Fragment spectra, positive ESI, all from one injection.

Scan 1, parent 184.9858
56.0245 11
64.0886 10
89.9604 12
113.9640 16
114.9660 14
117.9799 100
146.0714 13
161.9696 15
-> Reads as inorganic or metal-containing ion. Estimated probability 0.65. The spectrum may be mixed. Retention time: 2.2 min. Collision energy 30.

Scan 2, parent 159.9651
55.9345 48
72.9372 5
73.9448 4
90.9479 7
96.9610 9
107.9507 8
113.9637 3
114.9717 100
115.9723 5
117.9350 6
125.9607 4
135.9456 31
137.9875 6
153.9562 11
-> Reads as inorganic or metal-containing ion. Estimated probability 0.80. The spectrum may be mixed. Retention time: 2.2 min. Collision energy 30.

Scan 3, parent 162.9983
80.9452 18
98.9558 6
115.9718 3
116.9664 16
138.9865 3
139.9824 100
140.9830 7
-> Reads as inorganic or metal-containing ion. Estimated probability 0.80. Retention time: 2.2 min. Collision energy 30.

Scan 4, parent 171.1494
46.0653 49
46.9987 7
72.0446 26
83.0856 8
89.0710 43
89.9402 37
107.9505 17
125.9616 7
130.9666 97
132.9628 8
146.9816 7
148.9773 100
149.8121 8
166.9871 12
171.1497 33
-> Tentative composition C9H19N2O+. Much of the strong signal is not assigned to this ion. Retention time: 2.2 min. Collision energy 30.

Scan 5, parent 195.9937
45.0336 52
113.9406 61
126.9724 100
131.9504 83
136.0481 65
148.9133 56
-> Reads as inorganic or metal-containing ion. This scan alone may not settle the call. Estimated probability 0.78. Retention time: 2.2 min. Collision energy 30.

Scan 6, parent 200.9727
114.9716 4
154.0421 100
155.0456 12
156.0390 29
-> Reads as inorganic or metal-containing ion. This scan alone may not settle the call. Estimated probability 0.78. Retention time: 2.2 min. Collision energy 30.

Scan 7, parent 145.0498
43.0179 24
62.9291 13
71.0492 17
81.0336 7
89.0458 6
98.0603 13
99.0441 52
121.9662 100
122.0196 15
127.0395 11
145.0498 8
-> The ion is C6H9O4+. Much of the strong signal is not assigned to this ion. Retention time: 2.2 min. Collision energy 30.

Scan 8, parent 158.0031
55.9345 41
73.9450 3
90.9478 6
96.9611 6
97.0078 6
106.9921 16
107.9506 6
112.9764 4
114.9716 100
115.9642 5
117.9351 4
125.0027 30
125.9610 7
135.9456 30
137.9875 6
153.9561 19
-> Reads as inorganic or metal-containing ion. Estimated probability 0.80. Retention time: 2.2 min. Collision energy 30.

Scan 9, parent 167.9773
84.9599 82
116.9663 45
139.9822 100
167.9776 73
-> Reads as inorganic or metal-containing ion. Estimated probability 0.80. Retention time: 2.2 min. Collision energy 30.

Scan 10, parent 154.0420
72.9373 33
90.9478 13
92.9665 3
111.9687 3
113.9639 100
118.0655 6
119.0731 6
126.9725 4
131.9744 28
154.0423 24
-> The ion is C8H9ClN+. This scan alone may not settle the call. Much of the strong signal is not assigned to this ion. Retention time: 2.2 min. Collision energy 30.

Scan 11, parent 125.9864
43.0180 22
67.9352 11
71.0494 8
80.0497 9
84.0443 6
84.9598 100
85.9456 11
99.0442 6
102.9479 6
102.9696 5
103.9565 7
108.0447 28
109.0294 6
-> Reads as inorganic or metal-containing ion. Estimated probability 0.80. Retention time: 2.2 min. Collision energy 30.

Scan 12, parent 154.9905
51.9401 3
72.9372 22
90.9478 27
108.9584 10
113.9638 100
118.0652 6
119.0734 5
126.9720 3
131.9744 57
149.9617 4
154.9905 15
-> Reads as inorganic or metal-containing ion. Estimated probability 0.80. Retention time: 2.2 min. Collision energy 30.

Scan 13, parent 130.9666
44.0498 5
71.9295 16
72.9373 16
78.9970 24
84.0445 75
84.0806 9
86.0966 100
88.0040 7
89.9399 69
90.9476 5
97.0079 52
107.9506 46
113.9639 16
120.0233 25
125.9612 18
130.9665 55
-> No formula scored well. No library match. Retention time: 2.2 min. Collision energy 30.

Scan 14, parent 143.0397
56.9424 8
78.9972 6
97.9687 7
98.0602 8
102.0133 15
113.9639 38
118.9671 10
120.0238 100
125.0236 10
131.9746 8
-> Small ions: 98.0602 C5H8NO+. No formula scored well. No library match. The spectrum may be mixed. Retention time: 2.2 min. Collision energy 30.

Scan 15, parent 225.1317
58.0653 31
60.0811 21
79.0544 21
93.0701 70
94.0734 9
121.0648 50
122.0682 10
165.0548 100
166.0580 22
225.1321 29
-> The ion is C12H18NO3+. What was isolated is the M+1 isotope of that ion. Estimated probability 0.98. Retention time: 2.2 min. Collision energy 30.

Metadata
Species: Staphylococcus xylosus
Instrument: Thermo Orbitrap Exploris 120
Group: psychrophile
Method: positive ion mode
Material: sterilized milk culture
Strain: isolate E63
Treatment: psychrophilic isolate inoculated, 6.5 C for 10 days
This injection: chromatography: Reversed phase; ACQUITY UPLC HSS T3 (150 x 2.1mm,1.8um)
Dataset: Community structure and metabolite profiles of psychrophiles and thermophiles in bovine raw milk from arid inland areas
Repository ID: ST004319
